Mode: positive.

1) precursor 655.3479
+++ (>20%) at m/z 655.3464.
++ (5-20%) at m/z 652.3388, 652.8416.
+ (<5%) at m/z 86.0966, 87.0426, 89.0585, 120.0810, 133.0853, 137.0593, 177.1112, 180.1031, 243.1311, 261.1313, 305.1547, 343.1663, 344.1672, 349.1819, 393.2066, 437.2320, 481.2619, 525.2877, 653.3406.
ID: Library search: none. No formula scored well. Fragments with one fitting formula: 89.0585 C4H9O2+, 86.0966 C5H12N+. Possible markers: 89.0585 (polyethylene glycol unit). RT = 231 s

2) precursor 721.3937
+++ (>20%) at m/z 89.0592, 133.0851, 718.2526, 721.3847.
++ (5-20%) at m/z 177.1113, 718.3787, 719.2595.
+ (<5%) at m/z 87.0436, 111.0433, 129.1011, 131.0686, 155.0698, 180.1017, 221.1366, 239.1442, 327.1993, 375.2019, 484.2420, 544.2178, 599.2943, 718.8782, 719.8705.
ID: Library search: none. No formula scored well. Fragments with one fitting formula: 89.0592 C4H9O2+, 87.0436 C4H7O2+. Possible markers: 89.0592 (polyethylene glycol unit). RT = 239 s

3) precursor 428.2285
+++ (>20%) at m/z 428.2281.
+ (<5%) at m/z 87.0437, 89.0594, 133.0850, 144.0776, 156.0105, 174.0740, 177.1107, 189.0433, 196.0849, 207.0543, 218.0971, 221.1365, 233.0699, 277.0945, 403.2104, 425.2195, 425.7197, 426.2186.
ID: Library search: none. No formula scored well. Fragments with one fitting formula: 89.0594 C4H9O2+, 87.0437 C4H7O2+. Possible markers: 89.0594 (polyethylene glycol unit). RT = 222 s

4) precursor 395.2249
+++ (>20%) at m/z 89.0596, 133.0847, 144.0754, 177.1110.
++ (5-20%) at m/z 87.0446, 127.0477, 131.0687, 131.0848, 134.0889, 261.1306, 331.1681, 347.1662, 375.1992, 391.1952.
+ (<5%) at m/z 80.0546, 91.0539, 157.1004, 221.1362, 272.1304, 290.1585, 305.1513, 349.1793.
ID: Reads as magnesium adduct ion (MgC18H33N3O5+). RT = 219 s

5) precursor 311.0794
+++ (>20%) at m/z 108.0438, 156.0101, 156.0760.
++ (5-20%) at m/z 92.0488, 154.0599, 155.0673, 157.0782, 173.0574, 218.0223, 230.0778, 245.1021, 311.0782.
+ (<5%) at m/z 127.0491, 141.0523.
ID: Likely Sulfadimethoxine, COc1cc(NS(=O)(=O)c2ccc(N)cc2)nc(OC)n1 (C12H14N4O4S, [M+H]+). Class: Benzene and substituted derivatives. RT = 228 s.
Assigned peaks: 92.0488 = C6H6N+ (*c1ccc(N)cc1) | 108.0438 = C6H6NO+ | 154.0599 = C6H8N3O2+ (*Nc1cc(OC)nc(OC)n1) | 156.0760 = C6H10N3O2+ (*Nc1cc(OC)nc(OC)n1) | 218.0223 = C6H8N3O4S+ (*S(=O)(=O)Nc1cc(OC)nc(OC)n1) | 245.1021 = C12H13N4O2+ (H2O2S lost) | 311.0782 = C12H15N4O4S+ precursor
Ranked candidates for C12H14N4O4S [M+H]+: Sulfadimethoxine, COc1cc(NS(=O)(=O)c2ccc(N)cc2)nc(OC)n1 (0.79) | sulphamoprine, COc1cc(OC)nc(NS(=O)(=O)c2ccc(N)cc2)n1 (0.09) | Sulfadoxine, COc1ncnc(NS(=O)(=O)c2ccc(N)cc2)c1OC (0.05) | not listed (0.07)

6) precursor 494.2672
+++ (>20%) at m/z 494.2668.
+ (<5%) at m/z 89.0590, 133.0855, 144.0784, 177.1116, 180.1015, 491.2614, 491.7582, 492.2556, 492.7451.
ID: Ion formula probably C26H37N3NaO5+. Another ion of the same compound would help confirm this. RT = 230 s

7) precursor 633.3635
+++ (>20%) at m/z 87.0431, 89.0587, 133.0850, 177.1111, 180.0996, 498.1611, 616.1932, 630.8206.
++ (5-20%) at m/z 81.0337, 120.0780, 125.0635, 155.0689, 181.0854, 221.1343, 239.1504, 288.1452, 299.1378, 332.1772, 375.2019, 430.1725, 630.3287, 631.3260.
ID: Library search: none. No formula scored well. Fragments with one fitting formula: 89.0587 C4H9O2+, 87.0431 C4H7O2+. Possible markers: 89.0587 (polyethylene glycol unit). RT = 232 s

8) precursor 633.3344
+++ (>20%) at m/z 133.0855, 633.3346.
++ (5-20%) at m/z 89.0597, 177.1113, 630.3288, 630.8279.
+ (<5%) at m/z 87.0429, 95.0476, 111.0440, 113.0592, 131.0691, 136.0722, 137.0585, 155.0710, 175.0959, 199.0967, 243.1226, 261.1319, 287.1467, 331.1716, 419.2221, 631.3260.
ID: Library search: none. No formula scored well. Fragments with one fitting formula: 89.0597 C4H9O2+, 87.0429 C4H7O2+. Possible markers: 89.0597 (polyethylene glycol unit). RT = 230 s

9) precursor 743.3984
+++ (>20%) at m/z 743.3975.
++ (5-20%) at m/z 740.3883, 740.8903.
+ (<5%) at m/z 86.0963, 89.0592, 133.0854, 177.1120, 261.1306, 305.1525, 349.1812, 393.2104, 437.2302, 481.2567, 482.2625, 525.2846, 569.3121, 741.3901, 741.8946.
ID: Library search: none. No formula scored well. Fragments with one fitting formula: 89.0592 C4H9O2+, 86.0963 C5H12N+. Possible markers: 89.0592 (polyethylene glycol unit). RT = 238 s

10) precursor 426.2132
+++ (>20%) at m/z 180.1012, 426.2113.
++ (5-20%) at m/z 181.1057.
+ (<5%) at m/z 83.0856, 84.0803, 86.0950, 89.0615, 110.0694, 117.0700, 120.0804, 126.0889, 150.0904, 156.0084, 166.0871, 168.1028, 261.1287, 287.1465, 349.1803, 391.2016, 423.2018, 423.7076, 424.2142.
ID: Ion C22H28N5O4+, likely [M+H]+ of C22H27N5O4; structure open. A better scan would help confirm this. RT = 217 s.
Assigned peaks: 83.0856 = C6H11+ | 84.0803 = C5H10N+ | 117.0700 = C9H9+ | 120.0804 = C8H10N+ | 150.0904 = C9H12NO+ | 166.0871 = C9H12NO2+ | 168.1028 = C9H14NO2+ | 180.1012 = C10H14NO2+ | 261.1287 = C19H17O+ | 426.2113 = C22H28N5O4+ precursor

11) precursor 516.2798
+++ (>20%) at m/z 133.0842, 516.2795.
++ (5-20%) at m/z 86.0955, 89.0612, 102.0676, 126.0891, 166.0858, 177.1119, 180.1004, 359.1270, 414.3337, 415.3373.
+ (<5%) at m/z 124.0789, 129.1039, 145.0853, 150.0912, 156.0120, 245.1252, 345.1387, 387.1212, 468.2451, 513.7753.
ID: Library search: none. No formula scored well. Fragments with one fitting formula: 86.0955 C5H12N+. Possible markers: 86.0955 (leucine or isoleucine immonium). RT = 234 s

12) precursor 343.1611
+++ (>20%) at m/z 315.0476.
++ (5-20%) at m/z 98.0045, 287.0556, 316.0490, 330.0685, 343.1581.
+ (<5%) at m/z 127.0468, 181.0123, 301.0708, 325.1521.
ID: Ion formula probably C17H24N2NaO4+. A better scan would help confirm this. Much of the strong signal is not assigned to this ion. RT = 235 s

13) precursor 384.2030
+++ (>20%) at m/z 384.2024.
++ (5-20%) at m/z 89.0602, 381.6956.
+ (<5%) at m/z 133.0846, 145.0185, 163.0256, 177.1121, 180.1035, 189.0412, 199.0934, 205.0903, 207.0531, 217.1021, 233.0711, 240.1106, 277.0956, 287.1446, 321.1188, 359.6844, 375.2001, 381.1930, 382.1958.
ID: Ion formula probably C23H27N3NaO+. A better scan would help confirm this. RT = 215 s

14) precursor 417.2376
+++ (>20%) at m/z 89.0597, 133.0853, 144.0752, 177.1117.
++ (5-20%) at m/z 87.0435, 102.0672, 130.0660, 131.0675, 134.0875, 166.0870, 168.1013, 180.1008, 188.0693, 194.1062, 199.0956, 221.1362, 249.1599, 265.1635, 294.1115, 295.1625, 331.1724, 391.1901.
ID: Reads as magnesium adduct ion (MgC13H37N4O9+). RT = 222 s

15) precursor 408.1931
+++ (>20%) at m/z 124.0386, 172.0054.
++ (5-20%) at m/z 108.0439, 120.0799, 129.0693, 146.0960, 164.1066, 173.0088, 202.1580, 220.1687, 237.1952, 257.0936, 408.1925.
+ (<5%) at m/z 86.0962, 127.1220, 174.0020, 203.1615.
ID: [M+H]+ of C20H29N3O4S; a weak lead is CC(C)CN(CC(O)C(N)Cc1ccccc1)S(=O)(=O)c1ccc(N)c(O)c1 or something close to it. Class: Benzene and substituted derivatives. RT = 228 s.
Assigned peaks: 86.0962 = C5H12N+ | 108.0439 = C6H6NO+ | 120.0799 = C8H10N+ | 124.0386 = C6H6NO2+ | 129.0693 = C10H9+ | 146.0960 = C10H12N+ | 164.1066 = C10H14NO+ | 172.0054 = C6H6NO3S+ | 202.1580 = C14H20N+ | 220.1687 = C14H22NO+ | 237.1952 = C14H25N2O+ | 408.1925 = C20H30N3O4S+ precursor
Ranked candidates for C20H29N3O4S [M+H]+: CC(C)CN(CC(O)C(N)Cc1ccccc1)S(=O)(=O)c1ccc(N)c(O)c1 (0.36) | CC(C)CN(CC(O)C(N)Cc1ccccc1)S(=O)(=O)c1ccc(O)c(N)c1 (0.11) | CC(C)CN(CC(O)C(N)Cc1ccccc1)S(=O)(=O)c1ccc(NO)cc1 (0.04) | not listed (0.49)

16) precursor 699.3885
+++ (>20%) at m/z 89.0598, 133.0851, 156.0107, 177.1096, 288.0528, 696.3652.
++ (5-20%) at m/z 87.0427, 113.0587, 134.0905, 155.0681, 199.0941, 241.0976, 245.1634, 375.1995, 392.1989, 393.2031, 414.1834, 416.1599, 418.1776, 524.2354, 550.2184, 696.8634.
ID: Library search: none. No formula scored well. Fragments with one fitting formula: 89.0598 C4H9O2+, 87.0427 C4H7O2+. Possible markers: 89.0598 (polyethylene glycol unit). RT = 237 s

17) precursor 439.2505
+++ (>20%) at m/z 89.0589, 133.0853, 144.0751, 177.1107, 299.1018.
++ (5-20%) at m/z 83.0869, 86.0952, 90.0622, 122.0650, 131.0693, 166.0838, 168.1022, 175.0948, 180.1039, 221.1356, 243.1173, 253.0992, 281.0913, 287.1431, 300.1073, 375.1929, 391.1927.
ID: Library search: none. No formula scored well. Fragments with one fitting formula: 89.0589 C4H9O2+, 86.0952 C5H12N+. Possible markers: 89.0589 (polyethylene glycol unit). RT = 225 s

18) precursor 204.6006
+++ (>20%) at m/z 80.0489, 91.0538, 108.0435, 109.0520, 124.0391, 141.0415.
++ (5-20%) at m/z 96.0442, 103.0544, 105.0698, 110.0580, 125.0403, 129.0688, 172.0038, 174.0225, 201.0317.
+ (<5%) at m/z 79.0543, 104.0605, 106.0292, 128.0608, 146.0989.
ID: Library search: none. No formula scored well. RT = 227 s

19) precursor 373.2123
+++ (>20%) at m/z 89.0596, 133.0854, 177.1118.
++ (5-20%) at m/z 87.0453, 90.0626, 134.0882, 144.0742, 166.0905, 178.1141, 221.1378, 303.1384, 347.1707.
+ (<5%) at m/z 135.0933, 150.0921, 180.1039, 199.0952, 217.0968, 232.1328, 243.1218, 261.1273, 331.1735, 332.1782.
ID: Reads as magnesium adduct ion (MgC17H35NO4S+). RT = 215 s

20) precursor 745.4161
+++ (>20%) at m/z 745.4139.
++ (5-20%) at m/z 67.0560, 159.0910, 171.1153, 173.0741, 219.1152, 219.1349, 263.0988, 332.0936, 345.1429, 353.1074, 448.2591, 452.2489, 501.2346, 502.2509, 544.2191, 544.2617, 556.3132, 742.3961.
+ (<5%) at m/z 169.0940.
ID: Ion formula probably C32H66NaO17+. A better scan would help confirm this. RT = 218 s

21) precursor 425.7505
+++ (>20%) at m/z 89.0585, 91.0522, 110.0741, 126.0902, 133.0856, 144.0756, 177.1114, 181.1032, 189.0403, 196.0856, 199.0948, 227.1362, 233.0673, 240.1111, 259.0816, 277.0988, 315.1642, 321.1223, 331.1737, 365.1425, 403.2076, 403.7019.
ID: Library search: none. No formula scored well. Fragments with one fitting formula: 144.0756 C5H10N3O2+, 89.0585 C4H9O2+. Possible markers: 89.0585 (polyethylene glycol unit). RT = 222 s

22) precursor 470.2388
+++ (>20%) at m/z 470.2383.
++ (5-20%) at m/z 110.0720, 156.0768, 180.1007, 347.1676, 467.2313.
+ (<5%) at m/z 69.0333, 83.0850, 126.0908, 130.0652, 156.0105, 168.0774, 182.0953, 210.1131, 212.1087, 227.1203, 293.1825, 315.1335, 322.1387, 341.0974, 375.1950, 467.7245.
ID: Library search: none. No formula scored well. Fragments with one fitting formula: 130.0652 C9H8N+, 83.0850 C6H11+. Possible markers: 130.0652 (indole methylene). RT = 223 s

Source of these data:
Organism or sample type: Homo sapiens
Mass spectrometer: maXis
Preparation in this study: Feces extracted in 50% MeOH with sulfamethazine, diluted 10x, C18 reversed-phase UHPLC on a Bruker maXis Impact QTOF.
Run details: clinical group: HIV infection with opioid and methamphetamine addiction; extract: 50% methanol; material: feces; treatment: no buffer; method: C18 RP-UHPLC, Bruker maXis Impact
Study: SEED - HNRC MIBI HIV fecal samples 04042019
Keywords: CMI, SEED, HIV, fecal, Human
MassIVE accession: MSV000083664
